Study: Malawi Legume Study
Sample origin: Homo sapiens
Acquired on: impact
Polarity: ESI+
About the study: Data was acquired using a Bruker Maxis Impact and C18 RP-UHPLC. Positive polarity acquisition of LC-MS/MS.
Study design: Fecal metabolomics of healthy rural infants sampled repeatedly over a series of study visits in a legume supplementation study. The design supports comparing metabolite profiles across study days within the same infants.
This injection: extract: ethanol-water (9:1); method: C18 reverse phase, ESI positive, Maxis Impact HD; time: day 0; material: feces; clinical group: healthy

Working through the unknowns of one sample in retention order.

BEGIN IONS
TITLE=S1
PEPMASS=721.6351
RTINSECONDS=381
125.0961 9 C8H13O+
135.1205 9
137.1334 7
139.1117 12 C9H15O+
203.1779 6
217.2027 6
247.2378 7
257.2060 7
257.2361 7
265.2573 12
266.2541 6
283.2633 100 C18H35O2+
284.2649 20
301.2597 6
311.2706 9
321.1461 6
323.2456 6
367.3334 25
368.3393 12
385.3094 17 C26H41O2+
385.3471 58 C27H45O+
386.3230 12
386.3521 17
403.3581 9 C27H47O2+
419.1940 9
421.2422 5
422.3310 7
719.4848 8
END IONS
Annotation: Ion formula probably C45H85O6+. Confidence 0.84.

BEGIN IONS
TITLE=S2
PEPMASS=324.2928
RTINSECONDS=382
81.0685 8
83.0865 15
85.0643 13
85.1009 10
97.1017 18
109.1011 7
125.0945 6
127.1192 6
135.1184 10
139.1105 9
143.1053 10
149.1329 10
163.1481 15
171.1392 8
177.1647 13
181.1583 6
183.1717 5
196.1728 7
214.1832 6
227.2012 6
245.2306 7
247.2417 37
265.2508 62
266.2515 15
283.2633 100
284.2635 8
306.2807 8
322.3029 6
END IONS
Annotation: Small ions: 109.1011 C8H13+, 97.1017 C7H13+, 85.1009 C6H13+.

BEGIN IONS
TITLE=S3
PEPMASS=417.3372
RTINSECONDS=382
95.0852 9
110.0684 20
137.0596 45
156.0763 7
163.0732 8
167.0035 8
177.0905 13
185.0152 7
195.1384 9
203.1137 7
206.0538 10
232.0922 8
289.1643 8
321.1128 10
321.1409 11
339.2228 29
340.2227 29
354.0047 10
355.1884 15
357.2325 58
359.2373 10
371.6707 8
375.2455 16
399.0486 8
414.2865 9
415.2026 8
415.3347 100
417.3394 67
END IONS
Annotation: Small ions: 156.0763 C6H10N3O2+, 95.0852 C7H11+.

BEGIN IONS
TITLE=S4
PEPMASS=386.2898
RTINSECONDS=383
84.0434 26 C4H6NO+
84.0776 12
85.0295 16
85.1014 15 C6H13+
102.0532 15
119.0466 7
129.0620 8
130.0178 12
130.0501 54 C5H8NO3+
141.0251 8
148.0595 100 C5H10NO4+
149.0640 12
215.1793 9
239.2401 18
248.2451 8
262.1296 8
275.2603 7
321.2100 8
326.2877 8
339.2099 23
345.2430 8
348.2140 8
357.2312 26
358.2276 12
365.2640 9
369.2855 8
375.2506 17
386.2895 40 C21H40NO5+ precursor
END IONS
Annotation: Tentatively N-Palmitoyl glutamic acid, CCCCCCCCCCCCCCCC(=O)NC(CCC(=O)O)C(=O)O or a related isomer (C21H39NO5, [M+H]+). Class: Carboxylic acids and derivatives. Confidence 0.58.
Possible structures for C21H39NO5 [M+H]+ (probability): N-Palmitoyl glutamic acid, CCCCCCCCCCCCCCCC(=O)NC(CCC(=O)O)C(=O)O, p=45%; something else, p=55%

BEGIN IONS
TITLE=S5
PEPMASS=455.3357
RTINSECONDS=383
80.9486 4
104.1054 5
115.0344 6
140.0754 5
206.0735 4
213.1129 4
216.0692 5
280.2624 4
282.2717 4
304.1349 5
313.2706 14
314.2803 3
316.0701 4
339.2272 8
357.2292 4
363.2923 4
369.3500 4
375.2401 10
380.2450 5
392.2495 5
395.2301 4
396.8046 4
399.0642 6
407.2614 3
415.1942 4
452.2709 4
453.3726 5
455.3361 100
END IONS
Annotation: Ion formula probably C24H48NaO6+. A better scan would help confirm this.

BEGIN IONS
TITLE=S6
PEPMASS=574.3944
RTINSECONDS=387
80.0482 6
83.0852 11 C6H11+
126.0540 13 C6H8NO2+
138.0557 55 C7H8NO2+
144.0627 11
164.0044 12
168.0627 11
169.0679 7
170.0319 6
175.1459 8
186.0763 41 C8H12NO4+
190.9493 6
204.0870 100 C8H14NO5+
304.2284 8
313.2776 10
314.2657 6
346.2651 7
349.2147 11
360.2542 6
383.0500 6
412.4765 9
420.2052 8
516.3341 8
537.0419 6
552.1208 10
555.2807 6
557.2572 7
574.3881 7 C30H56NO9+ precursor
END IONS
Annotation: Ion formula probably C30H56NO9+. Confidence 0.55.
Possible structures for C30H55NO9 [M+H]+ (probability): CCCCCCCCC=CCCCCCCCC(=O)OCC(C)(O)COC1OC(CO)C(O)C(O)C1NC(C)=O, p=10%; something else, p=90%

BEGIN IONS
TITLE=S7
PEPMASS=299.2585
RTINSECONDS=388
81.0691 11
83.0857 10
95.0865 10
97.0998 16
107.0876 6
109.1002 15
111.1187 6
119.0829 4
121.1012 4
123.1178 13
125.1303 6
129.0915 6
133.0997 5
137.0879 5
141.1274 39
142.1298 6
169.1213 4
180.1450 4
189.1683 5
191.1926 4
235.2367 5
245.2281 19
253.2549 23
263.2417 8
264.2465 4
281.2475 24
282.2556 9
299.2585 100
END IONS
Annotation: The ion is C18H35O3+.

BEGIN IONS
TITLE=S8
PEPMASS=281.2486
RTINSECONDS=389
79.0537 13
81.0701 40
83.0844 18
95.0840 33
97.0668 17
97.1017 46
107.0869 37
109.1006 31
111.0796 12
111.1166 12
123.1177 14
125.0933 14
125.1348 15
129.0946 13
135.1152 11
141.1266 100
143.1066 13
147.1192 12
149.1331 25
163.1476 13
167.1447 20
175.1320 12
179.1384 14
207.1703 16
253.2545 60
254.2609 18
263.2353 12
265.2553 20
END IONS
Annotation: The ion is C18H33O2+. A better scan would help confirm this.

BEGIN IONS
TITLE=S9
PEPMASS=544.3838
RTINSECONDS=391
104.1066 4 C5H14NO+
126.0546 27 C6H8NO2+
138.0560 31
144.0719 10
156.0704 5
162.1147 10
168.0669 17
182.1237 4
186.0381 4
186.0743 20
204.0623 7
204.0865 100 C8H14NO5+
205.0880 16
211.2510 4
248.0459 5
258.1493 5 C16H20NO2+
307.0344 4
313.2783 6
367.7144 4
379.2509 4
396.7563 5
397.8005 5
409.2477 5
427.8253 4
473.7093 6
490.3841 5
490.4313 5
526.3942 5
END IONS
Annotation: Ion C29H54NO8+, likely [M+H]+ of C29H53NO8; structure open. Confidence 0.73.
Possible structures for C29H53NO8 [M+H]+ (probability): CCCCCCCCCCCCCCCCCC(=O)OC1C(O)C(COC(=O)CC)OC(O)C1NC(C)=O, p=22%; something else, p=78%

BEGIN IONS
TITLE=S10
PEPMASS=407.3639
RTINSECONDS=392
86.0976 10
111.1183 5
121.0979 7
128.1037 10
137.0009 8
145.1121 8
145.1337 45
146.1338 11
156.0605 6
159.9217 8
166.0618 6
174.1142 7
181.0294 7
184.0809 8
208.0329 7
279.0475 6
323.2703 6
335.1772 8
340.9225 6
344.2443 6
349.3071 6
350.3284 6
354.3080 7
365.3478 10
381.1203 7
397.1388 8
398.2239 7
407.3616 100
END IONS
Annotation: Ion formula probably C25H47N2O2+.

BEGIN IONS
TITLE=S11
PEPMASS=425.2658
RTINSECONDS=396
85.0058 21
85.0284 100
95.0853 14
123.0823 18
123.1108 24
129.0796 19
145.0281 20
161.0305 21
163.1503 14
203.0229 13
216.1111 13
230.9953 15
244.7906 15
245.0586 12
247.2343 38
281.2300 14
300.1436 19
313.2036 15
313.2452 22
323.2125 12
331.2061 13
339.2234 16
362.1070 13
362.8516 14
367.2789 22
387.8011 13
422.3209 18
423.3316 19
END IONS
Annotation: Ion formula probably C22H37N2O6+. A better scan would help confirm this.

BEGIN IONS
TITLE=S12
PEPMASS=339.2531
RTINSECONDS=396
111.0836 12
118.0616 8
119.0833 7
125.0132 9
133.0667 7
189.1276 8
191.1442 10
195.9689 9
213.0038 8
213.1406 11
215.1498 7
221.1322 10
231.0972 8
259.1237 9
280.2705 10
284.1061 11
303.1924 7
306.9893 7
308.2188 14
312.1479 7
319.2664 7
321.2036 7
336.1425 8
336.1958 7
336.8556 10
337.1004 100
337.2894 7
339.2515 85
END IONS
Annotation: Ion formula probably C20H35O4+. A better scan would help confirm this. Some main peaks are unassigned, so the spectrum may be mixed.

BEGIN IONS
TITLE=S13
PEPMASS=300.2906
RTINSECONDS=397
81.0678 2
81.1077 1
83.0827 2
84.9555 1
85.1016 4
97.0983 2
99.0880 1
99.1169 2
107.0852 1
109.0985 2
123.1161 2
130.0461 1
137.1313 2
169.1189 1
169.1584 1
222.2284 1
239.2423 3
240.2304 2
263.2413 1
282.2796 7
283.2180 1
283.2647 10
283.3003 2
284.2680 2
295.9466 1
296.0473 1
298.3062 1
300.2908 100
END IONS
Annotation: The ion is C18H38NO2+.

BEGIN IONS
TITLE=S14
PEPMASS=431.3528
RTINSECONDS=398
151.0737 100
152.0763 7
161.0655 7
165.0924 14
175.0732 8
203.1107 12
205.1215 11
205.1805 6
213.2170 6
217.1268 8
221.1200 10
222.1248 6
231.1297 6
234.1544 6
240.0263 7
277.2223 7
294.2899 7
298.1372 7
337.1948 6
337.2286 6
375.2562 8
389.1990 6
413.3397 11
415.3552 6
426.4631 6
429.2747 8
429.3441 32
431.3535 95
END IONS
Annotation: Ion formula probably C28H47O3+. Some main peaks are unassigned, so the spectrum may be mixed.

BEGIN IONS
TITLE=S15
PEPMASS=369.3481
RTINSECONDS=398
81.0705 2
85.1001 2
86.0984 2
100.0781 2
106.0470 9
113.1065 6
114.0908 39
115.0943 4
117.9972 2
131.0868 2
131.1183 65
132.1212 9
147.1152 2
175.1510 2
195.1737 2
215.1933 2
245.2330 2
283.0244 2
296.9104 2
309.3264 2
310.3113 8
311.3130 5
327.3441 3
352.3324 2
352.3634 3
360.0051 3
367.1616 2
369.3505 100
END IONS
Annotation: Tentative formulas, best first: C22H45N2O2+, score 0.55. The first would be C22H44N2O2 as [M+H]+. Assuming C22H45N2O2+: fragment formulas: 310.3113 C20H40NO+, 131.1183 C6H15N2O+, 114.0908 C6H12NO+, 113.1065 C6H13N2+.
